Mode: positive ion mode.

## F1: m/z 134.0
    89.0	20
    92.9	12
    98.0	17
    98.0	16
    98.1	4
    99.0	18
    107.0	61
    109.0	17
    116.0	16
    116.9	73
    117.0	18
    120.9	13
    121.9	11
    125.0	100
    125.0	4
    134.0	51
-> Likely inorganic or metal-containing ion. Retention 1.1 min.

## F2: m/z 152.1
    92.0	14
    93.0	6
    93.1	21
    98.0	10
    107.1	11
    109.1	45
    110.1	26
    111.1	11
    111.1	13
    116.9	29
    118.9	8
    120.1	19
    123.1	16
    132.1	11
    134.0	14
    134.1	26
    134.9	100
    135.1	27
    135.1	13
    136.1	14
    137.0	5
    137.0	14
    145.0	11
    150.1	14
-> Ion formula probably C8H10NO2+. Retention 1.1 min.

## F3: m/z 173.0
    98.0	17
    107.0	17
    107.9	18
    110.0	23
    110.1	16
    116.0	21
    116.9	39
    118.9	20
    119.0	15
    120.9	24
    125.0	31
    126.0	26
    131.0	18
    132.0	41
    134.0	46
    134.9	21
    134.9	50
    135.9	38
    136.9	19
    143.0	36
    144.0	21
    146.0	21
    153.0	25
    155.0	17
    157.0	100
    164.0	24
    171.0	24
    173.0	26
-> Likely inorganic or metal-containing ion. Retention 1.1 min.

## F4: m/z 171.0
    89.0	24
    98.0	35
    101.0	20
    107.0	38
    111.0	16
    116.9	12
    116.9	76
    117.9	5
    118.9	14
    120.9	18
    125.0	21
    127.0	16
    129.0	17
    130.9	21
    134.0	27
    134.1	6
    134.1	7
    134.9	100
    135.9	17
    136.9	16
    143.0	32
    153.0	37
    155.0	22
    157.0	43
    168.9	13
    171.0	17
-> Likely inorganic or metal-containing ion. Retention 1.3 min.

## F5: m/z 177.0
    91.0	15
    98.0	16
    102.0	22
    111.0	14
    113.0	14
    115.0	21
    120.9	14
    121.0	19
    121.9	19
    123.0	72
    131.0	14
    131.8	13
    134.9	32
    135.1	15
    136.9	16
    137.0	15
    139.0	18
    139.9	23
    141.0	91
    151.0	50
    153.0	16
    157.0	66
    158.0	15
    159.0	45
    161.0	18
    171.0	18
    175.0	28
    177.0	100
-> Likely inorganic or metal-containing ion. Retention 1.3 min.

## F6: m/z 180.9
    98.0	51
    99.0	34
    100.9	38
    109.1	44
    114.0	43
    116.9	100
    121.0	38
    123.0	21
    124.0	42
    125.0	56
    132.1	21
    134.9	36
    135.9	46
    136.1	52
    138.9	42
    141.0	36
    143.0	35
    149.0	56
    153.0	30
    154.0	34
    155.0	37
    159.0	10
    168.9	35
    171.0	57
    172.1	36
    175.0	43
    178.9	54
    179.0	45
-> Likely inorganic or metal-containing ion. Retention 1.1 min.

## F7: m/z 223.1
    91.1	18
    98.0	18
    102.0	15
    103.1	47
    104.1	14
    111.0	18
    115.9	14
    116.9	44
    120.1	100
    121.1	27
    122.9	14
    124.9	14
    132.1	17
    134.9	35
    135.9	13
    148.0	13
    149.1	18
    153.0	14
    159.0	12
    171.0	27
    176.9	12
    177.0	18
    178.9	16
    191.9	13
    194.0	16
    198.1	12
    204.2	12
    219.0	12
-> Ion formula probably C11H15N2O3+. Another ion of the same compound would help confirm this. Retention 1.2 min.

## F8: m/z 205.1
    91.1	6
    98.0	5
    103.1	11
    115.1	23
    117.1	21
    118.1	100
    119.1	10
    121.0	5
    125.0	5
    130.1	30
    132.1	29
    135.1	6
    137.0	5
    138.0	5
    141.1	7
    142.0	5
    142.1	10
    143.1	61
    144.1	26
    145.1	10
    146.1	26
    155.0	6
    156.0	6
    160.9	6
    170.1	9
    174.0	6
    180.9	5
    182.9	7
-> Likely formula C11H12N2O2 ([M+H]+, ion C11H13N2O2+). Class: Indoles and derivatives. Retention 1.2 min.
Chance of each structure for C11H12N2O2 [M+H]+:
- 15% Tryptophan, NC(Cc1c[nH]c2ccccc12)C(=O)O
- 85% not listed

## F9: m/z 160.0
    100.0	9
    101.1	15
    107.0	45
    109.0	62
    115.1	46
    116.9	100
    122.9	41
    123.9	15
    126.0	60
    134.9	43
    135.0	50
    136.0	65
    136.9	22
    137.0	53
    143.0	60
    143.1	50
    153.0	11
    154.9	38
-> Likely inorganic or metal-containing ion. Retention 1.2 min.

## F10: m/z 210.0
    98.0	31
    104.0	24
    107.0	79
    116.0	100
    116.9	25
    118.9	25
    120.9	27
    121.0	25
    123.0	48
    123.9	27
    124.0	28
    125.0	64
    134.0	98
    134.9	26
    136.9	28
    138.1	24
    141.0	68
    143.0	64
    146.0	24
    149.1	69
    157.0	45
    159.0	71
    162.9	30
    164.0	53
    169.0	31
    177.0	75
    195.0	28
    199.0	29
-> Likely inorganic or metal-containing ion. Retention 1.2 min.

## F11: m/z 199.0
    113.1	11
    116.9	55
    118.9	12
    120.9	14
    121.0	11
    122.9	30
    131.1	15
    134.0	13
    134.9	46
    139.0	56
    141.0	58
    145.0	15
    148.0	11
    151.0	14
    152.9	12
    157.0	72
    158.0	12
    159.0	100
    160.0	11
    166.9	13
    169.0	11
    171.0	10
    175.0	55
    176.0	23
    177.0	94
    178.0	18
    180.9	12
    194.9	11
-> Likely inorganic or metal-containing ion. Retention 1.3 min.

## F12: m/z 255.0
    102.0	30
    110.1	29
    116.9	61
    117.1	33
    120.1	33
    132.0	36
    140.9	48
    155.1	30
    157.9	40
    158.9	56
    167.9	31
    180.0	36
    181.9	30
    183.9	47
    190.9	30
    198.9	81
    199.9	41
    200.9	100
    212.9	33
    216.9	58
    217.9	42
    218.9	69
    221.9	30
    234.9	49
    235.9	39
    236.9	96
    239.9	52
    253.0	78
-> Likely inorganic or metal-containing ion. Retention 1.4 min.

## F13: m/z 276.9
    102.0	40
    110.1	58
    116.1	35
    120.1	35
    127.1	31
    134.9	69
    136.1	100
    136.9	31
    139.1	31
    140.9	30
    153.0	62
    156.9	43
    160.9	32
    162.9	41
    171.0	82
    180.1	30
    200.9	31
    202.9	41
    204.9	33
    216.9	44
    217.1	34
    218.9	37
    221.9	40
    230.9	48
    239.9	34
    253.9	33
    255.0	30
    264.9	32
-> Likely inorganic or metal-containing ion. Retention 1.2 min.

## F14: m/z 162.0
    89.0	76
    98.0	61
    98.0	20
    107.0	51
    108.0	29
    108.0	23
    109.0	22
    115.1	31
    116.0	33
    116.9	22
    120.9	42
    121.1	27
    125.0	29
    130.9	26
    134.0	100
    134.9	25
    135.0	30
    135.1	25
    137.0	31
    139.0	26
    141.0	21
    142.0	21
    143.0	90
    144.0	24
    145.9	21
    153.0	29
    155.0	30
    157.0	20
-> Likely inorganic or metal-containing ion. Retention 1.3 min.

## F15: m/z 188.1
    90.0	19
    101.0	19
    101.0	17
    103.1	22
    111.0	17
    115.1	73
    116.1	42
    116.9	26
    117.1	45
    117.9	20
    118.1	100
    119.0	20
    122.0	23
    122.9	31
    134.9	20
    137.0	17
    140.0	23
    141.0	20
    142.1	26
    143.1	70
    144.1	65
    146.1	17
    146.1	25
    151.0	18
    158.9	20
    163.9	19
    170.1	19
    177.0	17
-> Ion formula probably C11H10NO2+. Retention 1.2 min.

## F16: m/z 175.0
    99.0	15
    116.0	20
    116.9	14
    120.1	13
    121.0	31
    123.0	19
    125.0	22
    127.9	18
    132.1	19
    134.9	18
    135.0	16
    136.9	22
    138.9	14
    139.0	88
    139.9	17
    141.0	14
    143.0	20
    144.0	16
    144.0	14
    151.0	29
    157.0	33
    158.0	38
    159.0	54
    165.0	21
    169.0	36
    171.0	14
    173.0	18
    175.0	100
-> Likely inorganic or metal-containing ion. Retention 1.2 min.

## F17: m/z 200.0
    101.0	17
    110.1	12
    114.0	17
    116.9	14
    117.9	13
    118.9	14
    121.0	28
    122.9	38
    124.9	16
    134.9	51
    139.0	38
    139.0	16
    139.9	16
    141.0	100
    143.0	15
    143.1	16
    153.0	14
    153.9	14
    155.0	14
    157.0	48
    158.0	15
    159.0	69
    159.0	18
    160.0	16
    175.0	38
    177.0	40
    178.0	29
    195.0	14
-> Likely inorganic or metal-containing ion. Retention 1.1 min.

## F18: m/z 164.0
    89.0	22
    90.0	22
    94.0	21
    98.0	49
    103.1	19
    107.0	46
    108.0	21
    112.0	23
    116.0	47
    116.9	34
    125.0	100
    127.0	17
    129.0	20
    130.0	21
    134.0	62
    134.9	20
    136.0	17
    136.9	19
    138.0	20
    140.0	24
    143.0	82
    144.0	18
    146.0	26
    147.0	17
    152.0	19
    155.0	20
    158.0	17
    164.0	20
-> Likely inorganic or metal-containing ion. Retention 1.0 min.

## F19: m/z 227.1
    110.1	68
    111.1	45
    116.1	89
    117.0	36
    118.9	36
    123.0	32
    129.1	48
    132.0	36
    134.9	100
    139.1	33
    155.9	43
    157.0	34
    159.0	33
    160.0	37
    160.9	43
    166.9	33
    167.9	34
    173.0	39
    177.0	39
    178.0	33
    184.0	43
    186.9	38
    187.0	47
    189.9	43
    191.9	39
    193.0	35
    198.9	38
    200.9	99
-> Ion formula probably C11H12N2NaO2+. Another ion of the same compound would help confirm this. Retention 1.4 min.

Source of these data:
Species: Homo sapiens
Acquired on: maXis
Preparation in this study: Sputum extracted sequentially with ethyl acetate then methanol, dried and redissolved in methanol. Bruker maXis qTOF, water/acetonitrile gradient with 0.1% formic acid, 840 s run, positive ion data-dependent MS/MS.
Sample metadata: clinical group: cystic fibrosis; method: Bruker maXis qTOF, positive mode, LC-MS/MS; material: sputum; extract: ethyl acetate then methanol
Data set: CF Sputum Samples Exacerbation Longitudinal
Keywords: cystic fibrosis, sputum
